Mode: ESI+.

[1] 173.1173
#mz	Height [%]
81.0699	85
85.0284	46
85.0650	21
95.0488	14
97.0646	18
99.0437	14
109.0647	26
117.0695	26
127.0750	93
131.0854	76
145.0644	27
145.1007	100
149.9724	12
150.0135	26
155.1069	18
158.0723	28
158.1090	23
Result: C9H17O3+; most likely C9H16O3 as [M+H]+. No structure assigned. RT 142 s.
Fragment ions: 155.1069: C9H15O2+ (loss of H2O); 127.0750: C7H11O2+ (loss of C2H6O); 109.0647: C7H9O+ (loss of C2H8O2); 99.0437: C5H7O2+ (loss of C4H10O); 97.0646: C6H9O+ (loss of C3H8O2); 95.0488: C6H7O+ (loss of C3H10O2); 85.0650: C5H9O+ (loss of C4H8O2); 85.0284: C4H5O2+ (loss of C5H12O); 81.0699: C6H9+ (loss of C3H8O3)

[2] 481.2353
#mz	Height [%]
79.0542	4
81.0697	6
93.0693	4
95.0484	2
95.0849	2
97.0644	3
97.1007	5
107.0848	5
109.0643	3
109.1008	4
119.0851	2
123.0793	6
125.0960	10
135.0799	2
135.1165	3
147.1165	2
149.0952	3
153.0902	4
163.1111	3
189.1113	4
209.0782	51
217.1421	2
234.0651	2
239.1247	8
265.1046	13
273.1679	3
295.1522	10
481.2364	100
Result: Low-mass fragments fit 135.1165 C10H15+, 109.1008 C8H13+, 109.0643 C7H9O+, 107.0848 C8H11+, 97.1007 C7H13+, 97.0644 C6H9O+, 93.0693 C7H9+, 81.0697 C6H9+, 79.0542 C6H7+. No confident formula. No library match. RT 301 s.

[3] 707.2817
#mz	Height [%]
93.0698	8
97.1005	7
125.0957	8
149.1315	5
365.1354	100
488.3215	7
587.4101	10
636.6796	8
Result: Ion formula probably C40H44NaO10+. A better scan would help confirm this. RT 369 s.
Fragment ions: 365.1354: C20H22NaO5+; 149.1315: C11H17+; 97.1005: C7H13+; 93.0698: C7H9+

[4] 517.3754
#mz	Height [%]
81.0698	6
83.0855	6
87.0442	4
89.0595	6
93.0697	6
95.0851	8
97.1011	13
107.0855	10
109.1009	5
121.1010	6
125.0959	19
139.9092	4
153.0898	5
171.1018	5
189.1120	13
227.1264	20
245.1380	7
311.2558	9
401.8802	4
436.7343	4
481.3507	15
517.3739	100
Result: Low-mass fragments fit 171.1018 C9H15O3+, 121.1010 C9H13+, 109.1009 C8H13+, 107.0855 C8H11+, 97.1011 C7H13+, 95.0851 C7H11+, 93.0697 C7H9+, 89.0595 C4H9O2+, 87.0442 C4H7O2+, 83.0855 C6H11+, 81.0698 C6H9+. No confident formula. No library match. RT 372 s.

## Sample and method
Source given for the study: Homo sapiens
Mass spectrometer: Q Exactive
Study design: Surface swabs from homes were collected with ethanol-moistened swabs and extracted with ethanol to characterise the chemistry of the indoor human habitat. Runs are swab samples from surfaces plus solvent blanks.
Setting: house
Extract: ethanol
Material: surface swab
Dataset: Homechem LCMS data
